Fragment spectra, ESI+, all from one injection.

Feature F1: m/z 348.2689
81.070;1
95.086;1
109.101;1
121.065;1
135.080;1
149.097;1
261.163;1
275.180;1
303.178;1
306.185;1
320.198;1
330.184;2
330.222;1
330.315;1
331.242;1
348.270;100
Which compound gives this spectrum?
Neutral losses: NH3 to 331.242. Fragments with one fitting formula: 109.101 C8H13+, 95.086 C7H11+, 81.070 C6H9+. Elutes at 4.0 min.

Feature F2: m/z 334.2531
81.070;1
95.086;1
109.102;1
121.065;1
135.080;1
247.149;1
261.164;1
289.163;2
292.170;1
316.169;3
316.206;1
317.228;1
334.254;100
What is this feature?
Neutral losses: NH3 to 317.228. Fragments with one fitting formula: 109.102 C8H13+, 95.086 C7H11+, 81.070 C6H9+. Elutes at 3.8 min.

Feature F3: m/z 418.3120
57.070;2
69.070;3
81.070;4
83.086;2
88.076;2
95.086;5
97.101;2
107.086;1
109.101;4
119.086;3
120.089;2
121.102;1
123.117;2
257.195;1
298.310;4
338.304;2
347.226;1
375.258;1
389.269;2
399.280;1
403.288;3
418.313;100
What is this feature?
Fragments with one fitting formula: 123.117 C9H15+, 121.102 C9H13+, 119.086 C9H11+, 109.101 C8H13+, 107.086 C8H11+, 97.101 C7H13+, 95.086 C7H11+, 88.076 C4H10NO+, 83.086 C6H11+, 81.070 C6H9+, 69.070 C5H9+, 57.070 C4H9+. Elutes at 4.2 min.

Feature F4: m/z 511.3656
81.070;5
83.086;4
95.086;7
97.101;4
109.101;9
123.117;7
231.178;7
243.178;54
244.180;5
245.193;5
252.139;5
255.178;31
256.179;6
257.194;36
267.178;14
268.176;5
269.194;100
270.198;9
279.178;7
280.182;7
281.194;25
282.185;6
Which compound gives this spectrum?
Fragments with one fitting formula: 123.117 C9H15+, 109.101 C8H13+, 95.086 C7H11+. Elutes at 4.0 min.

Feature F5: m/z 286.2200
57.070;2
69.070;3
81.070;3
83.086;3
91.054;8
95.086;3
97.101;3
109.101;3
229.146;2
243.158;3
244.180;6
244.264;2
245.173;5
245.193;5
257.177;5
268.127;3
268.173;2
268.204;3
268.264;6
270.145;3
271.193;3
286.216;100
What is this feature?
Fragments with one fitting formula: 109.101 C8H13+, 97.101 C7H13+, 95.086 C7H11+, 83.086 C6H11+, 81.070 C6H9+, 69.070 C5H9+, 57.070 C4H9+. Elutes at 4.0 min.

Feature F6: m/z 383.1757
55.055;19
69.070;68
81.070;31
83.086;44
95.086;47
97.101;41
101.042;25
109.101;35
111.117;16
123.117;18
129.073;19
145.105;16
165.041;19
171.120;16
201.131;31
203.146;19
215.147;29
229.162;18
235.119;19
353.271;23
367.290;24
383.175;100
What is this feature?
Fragments with one fitting formula: 123.117 C9H15+, 111.117 C8H15+, 109.101 C8H13+, 97.101 C7H13+, 95.086 C7H11+, 83.086 C6H11+, 81.070 C6H9+, 69.070 C5H9+, 55.055 C4H7+. Elutes at 4.1 min.

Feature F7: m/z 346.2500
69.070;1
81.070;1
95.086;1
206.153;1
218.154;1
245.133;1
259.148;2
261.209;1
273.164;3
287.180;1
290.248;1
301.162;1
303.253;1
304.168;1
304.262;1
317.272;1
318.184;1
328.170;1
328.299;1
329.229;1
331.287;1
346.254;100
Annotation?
Fragments with one fitting formula: 95.086 C7H11+, 81.070 C6H9+, 69.070 C5H9+. Elutes at 3.8 min.

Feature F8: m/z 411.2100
55.055;36 C4H7+
57.070;41 C4H9+
69.070;87 C5H9+
81.070;53 C6H9+
83.086;86 C6H11+
95.086;50 C7H11+
97.101;74 C7H13+
101.042;40 C5H9S+
101.071;20 C4H9N2O+
109.101;47 C8H13+
111.117;30 C8H15+
115.058;25 C6H11S+
123.117;27 C9H15+
157.105;25 C9H17S+
159.120;23 C9H19S+
171.120;28 C10H19S+
173.136;35 C10H21S+
187.152;21 C11H23S+
215.147;28 C12H23OS+ (C12H8N2O lost)
229.162;41 C13H25OS+ (C11H6N2O lost)
243.178;25
411.207;100 C24H31N2O2S+ precursor
Annotation?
Best ion formula, uncertain: C24H31N2O2S+. Elutes at 4.4 min.

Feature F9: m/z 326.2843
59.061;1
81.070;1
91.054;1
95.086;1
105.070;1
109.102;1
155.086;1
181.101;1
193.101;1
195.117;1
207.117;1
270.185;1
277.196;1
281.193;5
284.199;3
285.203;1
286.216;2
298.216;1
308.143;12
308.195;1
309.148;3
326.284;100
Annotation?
Fragments with one fitting formula: 155.086 C12H11+, 109.102 C8H13+, 105.070 C8H9+, 95.086 C7H11+, 91.054 C7H7+, 81.070 C6H9+, 59.061 C2H7N2+. Elutes at 4.3 min.

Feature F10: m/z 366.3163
59.061;1
69.070;1 C5H9+
81.070;2 C6H9+
83.086;1 C6H11+
95.085;2 C7H11+
97.101;1 C7H13+
101.071;2
105.070;1 C8H9+
109.101;2 C8H13+
113.096;1
121.101;1 C9H13+
123.117;1 C9H15+
145.102;1 C11H13+
157.102;1 C12H13+
171.118;1 C13H15+ (C13H25N lost)
239.179;1 C18H23+ (C8H17N lost)
240.138;1
325.162;2
335.261;1
348.198;1
348.271;1
366.316;100 C26H40N+ precursor
Identity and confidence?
Best ion formula, uncertain: C26H40N+. This scan alone may not settle the call. Elutes at 4.1 min.

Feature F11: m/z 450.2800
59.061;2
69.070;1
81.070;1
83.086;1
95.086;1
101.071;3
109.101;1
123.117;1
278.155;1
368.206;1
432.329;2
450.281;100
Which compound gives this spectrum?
Fragments with one fitting formula: 123.117 C9H15+, 109.101 C8H13+, 101.071 C4H9N2O+, 95.086 C7H11+, 83.086 C6H11+, 81.070 C6H9+, 69.070 C5H9+, 59.061 C2H7N2+. Elutes at 4.3 min.

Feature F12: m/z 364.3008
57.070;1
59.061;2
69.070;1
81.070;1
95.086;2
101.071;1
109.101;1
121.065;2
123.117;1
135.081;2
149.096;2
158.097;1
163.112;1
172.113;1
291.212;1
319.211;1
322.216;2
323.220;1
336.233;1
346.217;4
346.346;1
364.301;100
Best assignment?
Fragments with one fitting formula: 172.113 C12H14N+, 158.097 C11H12N+, 123.117 C9H15+, 109.101 C8H13+, 101.071 C4H9N2O+, 95.086 C7H11+, 81.070 C6H9+, 69.070 C5H9+, 59.061 C2H7N2+, 57.070 C4H9+. Elutes at 4.3 min.

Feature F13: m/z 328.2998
69.070;1 C5H9+
74.097;4 C4H12N+
81.070;2 C6H9+
95.086;2 C7H11+
97.101;1 C7H13+
101.071;2
105.070;1 C8H9+
109.101;1 C8H13+
119.085;1 C9H11+
123.117;1 C9H15+
145.101;1 C11H13+ (C12H25N lost)
157.102;1 C12H13+ (C11H25N lost)
171.118;1 C13H15+ (C10H23N lost)
172.120;1
185.133;1 C14H17+ (C9H21N lost)
186.137;1
200.153;2
287.144;8
288.148;1
310.155;2
310.217;1
328.299;100 C23H38N+ precursor
What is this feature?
Best ion formula, uncertain: C23H38N+. This scan alone may not settle the call. Elutes at 3.8 min.
Ranked candidates: CC(C)NCC1(C)CCCC2(C)c3ccc(C(C)C)cc3CCC12 as [M+H]+ (0.09) | CC(C)c1ccc2c(c1)CCC1C(C)(C[N+](C)(C)C)CCCC21C as [M]+ (0.08) | other (0.83)

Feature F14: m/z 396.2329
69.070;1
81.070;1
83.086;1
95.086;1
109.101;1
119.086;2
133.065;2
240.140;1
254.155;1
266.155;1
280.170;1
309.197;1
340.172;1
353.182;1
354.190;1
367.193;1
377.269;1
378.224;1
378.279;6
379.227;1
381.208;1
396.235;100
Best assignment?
Neutral losses: H2O to 378.224, C4H8 to 340.172. Fragments with one fitting formula: 119.086 C9H11+, 109.101 C8H13+, 95.086 C7H11+, 83.086 C6H11+, 81.070 C6H9+, 69.070 C5H9+. Elutes at 3.8 min.

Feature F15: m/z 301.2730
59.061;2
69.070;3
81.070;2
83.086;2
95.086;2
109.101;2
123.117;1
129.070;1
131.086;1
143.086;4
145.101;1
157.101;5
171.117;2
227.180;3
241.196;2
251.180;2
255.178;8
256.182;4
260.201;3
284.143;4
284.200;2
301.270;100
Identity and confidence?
Fragments with one fitting formula: 95.086 C7H11+, 83.086 C6H11+, 81.070 C6H9+, 69.070 C5H9+, 59.061 C2H7N2+. Elutes at 3.8 min.

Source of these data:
Source given for the study: environmental samples
Acquired on: Q Exactive
Preparation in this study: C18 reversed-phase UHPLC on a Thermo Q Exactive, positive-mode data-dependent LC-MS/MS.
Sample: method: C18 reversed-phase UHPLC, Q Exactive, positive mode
Title: EMP 500 Metabolomics
Repository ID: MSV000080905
